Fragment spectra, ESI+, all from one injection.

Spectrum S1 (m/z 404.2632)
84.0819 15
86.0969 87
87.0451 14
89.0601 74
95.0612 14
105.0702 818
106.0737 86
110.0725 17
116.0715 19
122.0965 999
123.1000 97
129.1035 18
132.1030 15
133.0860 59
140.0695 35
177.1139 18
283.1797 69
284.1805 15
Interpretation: By mass alone: 122.0965 C8H12N+, 105.0702 C8H9+, 89.0601 C4H9O2+, 86.0969 C5H12N+. RT = 1.5 min

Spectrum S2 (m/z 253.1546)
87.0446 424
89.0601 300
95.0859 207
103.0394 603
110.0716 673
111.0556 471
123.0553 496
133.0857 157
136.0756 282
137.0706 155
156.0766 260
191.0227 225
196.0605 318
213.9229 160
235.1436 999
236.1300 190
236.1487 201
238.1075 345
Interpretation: Best ion formula, uncertain: C13H21N2O3+. (p = 0.86). RT = 1.5 min.
Fragment ions: 87.0446 C4H7O2+ loss of C9H14N2O; 95.0859 C7H11+ loss of C6H10N2O3; 103.0394 C4H7O3+ loss of C9H14N2; 111.0556 C5H7N2O+ loss of C8H14O2; 123.0553 C6H7N2O+ loss of C7H14O2; 136.0756 C8H10NO+ loss of C5H11NO2; 137.0706 C7H9N2O+ loss of C6H12O2; 235.1436 C13H19N2O2+ loss of H2O; 236.1300 C13H18NO3+ loss of NH3

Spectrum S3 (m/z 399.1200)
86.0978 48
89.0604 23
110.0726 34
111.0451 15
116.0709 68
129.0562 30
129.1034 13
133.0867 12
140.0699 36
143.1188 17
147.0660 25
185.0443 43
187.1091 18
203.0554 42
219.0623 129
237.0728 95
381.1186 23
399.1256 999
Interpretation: By mass alone: 143.1188 C7H15N2O+, 129.1034 C6H13N2O+, 116.0709 C5H10NO2+, 111.0451 C6H7O2+, 89.0604 C4H9O2+. Possible markers: 89.0604 (polyethylene glycol unit). RT = 1.5 min

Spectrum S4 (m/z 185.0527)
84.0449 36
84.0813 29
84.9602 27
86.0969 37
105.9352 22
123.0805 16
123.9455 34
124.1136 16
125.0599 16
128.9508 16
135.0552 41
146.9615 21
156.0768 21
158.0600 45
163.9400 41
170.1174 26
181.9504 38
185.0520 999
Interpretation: By mass alone: 84.0449 C4H6NO+. Possible markers: 84.0449 (glutamate or glutamine fragment). RT = 1.5 min

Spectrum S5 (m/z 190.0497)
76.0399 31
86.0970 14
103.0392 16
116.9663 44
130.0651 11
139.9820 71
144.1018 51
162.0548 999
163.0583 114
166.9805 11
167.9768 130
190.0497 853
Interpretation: [M+H]+ of C10H7NO3, probably Kynurenic acid, O=C(O)c1cc(=O)c2ccccc2[nH]1. Likely class: Quinolines and derivatives. (p = 0.77). RT = 1.5 min.
Fragment ions: 162.0548 C9H8NO2+ loss of CO; 190.0497 precursor
Structure candidates for C10H7NO3 [M+H]+, most likely first: Kynurenic acid, O=C(O)c1cc(=O)c2ccccc2[nH]1 (77%); not listed (23%)

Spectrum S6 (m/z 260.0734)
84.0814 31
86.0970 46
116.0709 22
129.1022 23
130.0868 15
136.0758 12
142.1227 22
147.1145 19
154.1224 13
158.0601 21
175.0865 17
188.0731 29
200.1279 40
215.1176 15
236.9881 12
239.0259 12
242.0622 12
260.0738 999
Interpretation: By mass alone: 130.0868 C6H12NO2+, 116.0709 C5H10NO2+. RT = 1.5 min

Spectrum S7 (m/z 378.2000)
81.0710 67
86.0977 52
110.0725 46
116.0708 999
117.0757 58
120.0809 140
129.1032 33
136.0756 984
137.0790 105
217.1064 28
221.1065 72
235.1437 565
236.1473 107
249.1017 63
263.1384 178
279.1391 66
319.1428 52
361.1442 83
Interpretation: [M+H]+ of C19H27N3O5; probably Tyr-Val-Pro, CC(C)C(NC(=O)C(N)Cc1ccc(O)cc1)C(=O)N1CCCC1C(=O)O or a near isomer. (p = 0.75). RT = 1.5 min.
Fragment ions: 81.0710 C6H9+; 116.0708 C5H10NO2+; 120.0809 C8H10N+; 136.0756 C8H10NO+; 235.1437 C13H19N2O2+ loss of C6H9NO3; 249.1017 C16H13N2O+ loss of C3H15NO4; 263.1384 C14H19N2O3+ loss of C5H9NO2
Structure candidates for C19H27N3O5 [M+H]+, most likely first: Tyr-Val-Pro, CC(C)C(NC(=O)C(N)Cc1ccc(O)cc1)C(=O)N1CCCC1C(=O)O (75%); not listed (25%)

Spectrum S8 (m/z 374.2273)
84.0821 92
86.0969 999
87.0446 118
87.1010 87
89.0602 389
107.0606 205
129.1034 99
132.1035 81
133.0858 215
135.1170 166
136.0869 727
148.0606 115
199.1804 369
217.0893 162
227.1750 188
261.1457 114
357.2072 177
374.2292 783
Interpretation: Candidate ion formulas, none certain: C17H32N3O6+ (71% of fragment height). By mass alone: 136.0869 C7H10N3+, 135.1170 C10H15+, 129.1034 C6H13N2O+, 107.0606 C6H7N2+, 89.0602 C4H9O2+, 87.0446 C4H7O2+, 86.0969 C5H12N+. Possible markers: 89.0602 (polyethylene glycol unit), 86.0969 (leucine or isoleucine immonium). RT = 1.6 min

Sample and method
Species: Homo sapiens
Mass spectrometer: Q Exactive
Preparation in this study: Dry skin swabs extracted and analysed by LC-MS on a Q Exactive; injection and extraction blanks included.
Run details: material: skin swab, left hip (dry swab); clinical group: post rupture; time: 10 days since placement
Data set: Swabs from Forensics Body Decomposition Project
Keywords: Corpse, Swab, Decomposition
